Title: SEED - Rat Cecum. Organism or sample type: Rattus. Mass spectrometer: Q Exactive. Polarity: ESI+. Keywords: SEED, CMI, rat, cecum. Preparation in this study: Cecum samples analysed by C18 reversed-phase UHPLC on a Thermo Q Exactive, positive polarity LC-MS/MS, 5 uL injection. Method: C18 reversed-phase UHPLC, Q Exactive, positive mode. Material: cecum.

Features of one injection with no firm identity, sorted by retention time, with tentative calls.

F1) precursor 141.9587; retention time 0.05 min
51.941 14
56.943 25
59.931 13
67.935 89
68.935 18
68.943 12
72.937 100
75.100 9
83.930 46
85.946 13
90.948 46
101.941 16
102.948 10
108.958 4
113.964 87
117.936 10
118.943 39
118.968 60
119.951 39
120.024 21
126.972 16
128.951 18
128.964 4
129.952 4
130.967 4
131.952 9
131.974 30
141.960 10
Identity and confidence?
Reads as inorganic or metal-containing ion.

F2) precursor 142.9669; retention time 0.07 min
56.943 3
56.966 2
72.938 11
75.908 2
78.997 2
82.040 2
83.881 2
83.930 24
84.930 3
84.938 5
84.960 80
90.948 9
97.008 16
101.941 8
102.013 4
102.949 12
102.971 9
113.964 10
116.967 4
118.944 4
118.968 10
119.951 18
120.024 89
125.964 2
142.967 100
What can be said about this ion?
Reads as inorganic or metal-containing ion.

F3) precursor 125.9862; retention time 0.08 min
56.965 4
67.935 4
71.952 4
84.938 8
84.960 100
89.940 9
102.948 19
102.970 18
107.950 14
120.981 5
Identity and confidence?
Reads as inorganic or metal-containing ion.

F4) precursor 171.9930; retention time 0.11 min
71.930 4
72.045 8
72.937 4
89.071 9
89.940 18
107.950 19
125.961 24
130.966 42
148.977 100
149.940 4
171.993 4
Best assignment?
Reads as inorganic or metal-containing ion.

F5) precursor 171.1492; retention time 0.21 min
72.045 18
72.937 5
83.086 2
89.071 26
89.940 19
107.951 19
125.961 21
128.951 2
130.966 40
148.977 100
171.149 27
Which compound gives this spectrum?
Tentative composition C9H19N2O+. Some main peaks are unassigned, so the spectrum may be mixed.

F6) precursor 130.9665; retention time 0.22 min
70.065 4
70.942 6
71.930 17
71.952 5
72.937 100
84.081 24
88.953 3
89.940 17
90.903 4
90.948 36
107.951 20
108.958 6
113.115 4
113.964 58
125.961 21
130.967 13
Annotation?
Reads as inorganic or metal-containing ion.

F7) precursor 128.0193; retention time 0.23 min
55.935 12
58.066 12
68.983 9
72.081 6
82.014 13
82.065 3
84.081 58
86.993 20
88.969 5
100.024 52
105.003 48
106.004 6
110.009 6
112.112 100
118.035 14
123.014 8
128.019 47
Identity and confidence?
Losses from the precursor: CO to 100.024, CH2O2 to 82.014.

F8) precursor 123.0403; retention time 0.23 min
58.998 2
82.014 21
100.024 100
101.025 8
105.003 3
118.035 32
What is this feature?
Likely magnesium adduct ion: MgC4H7N2O+.

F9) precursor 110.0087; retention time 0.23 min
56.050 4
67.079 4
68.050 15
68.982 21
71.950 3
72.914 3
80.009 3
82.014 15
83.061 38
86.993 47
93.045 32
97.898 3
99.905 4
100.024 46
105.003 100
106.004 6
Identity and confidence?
Likely magnesium adduct ion: MgC3H4NO2+.

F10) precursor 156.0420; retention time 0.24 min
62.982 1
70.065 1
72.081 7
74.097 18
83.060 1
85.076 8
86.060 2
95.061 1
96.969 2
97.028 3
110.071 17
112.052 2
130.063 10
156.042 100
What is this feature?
Reads as inorganic or metal-containing ion. A better scan would help confirm this.

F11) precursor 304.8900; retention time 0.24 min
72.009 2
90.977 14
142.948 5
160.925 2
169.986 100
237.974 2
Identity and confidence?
Reads as inorganic or metal-containing ion.

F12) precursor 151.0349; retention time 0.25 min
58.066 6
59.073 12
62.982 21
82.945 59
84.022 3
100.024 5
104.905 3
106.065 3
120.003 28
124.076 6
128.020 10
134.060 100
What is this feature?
Likely magnesium adduct ion: MgC5H7N2O2+. A better scan would help confirm this.

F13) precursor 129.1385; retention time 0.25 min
58.066 11 C3H8N+ (loss of C4H9N)
70.065 3
72.081 5 C4H10N+ (loss of C3H7N)
74.097 3
83.061 8
84.045 31
84.081 43 C5H10N+ (loss of C2H7N)
112.112 100 C7H14N+ (loss of NH3)
113.115 4
129.139 57 C7H17N2+ (precursor)
Which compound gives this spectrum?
C7H17N2+; most likely C7H16N2 as [M+H]+. No structure assigned.
Structure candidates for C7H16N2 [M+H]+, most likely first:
3-pyrrolidin-1-ylpropan-1-amine, NCCCN1CCCC1, p=0.28
3-(butylideneamino)propan-1-amine, CCCC=NCCCN, p=0.04
other, p=0.68

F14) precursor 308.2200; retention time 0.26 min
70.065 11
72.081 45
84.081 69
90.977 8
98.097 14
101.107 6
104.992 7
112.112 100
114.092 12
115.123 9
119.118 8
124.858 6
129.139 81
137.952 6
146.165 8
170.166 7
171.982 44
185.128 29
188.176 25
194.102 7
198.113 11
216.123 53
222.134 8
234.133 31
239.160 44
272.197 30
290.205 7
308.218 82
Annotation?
Small ions: 146.165 C7H20N3+, 129.139 C7H17N2+, 119.118 C5H15N2O+, 115.123 C6H15N2+, 114.092 C6H12NO+, 112.112 C7H14N+, 101.107 C5H13N2+, 98.097 C6H12N+, 84.081 C5H10N+, 72.081 C4H10N+, 70.065 C4H8N+.

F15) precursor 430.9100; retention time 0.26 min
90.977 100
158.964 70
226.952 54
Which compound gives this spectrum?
Reads as inorganic or metal-containing ion.

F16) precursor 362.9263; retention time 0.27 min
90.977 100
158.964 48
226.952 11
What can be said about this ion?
Likely salt cluster ion: C5H5O10Na6+.

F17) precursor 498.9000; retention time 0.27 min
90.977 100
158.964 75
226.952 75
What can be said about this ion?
Likely salt cluster ion: C7H3O10F6Na6+.

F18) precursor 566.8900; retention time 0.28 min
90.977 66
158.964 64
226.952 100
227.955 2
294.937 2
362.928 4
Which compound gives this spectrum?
Reads as inorganic or metal-containing ion.

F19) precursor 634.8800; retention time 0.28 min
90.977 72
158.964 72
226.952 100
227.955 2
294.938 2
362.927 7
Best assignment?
Reads as inorganic or metal-containing ion.
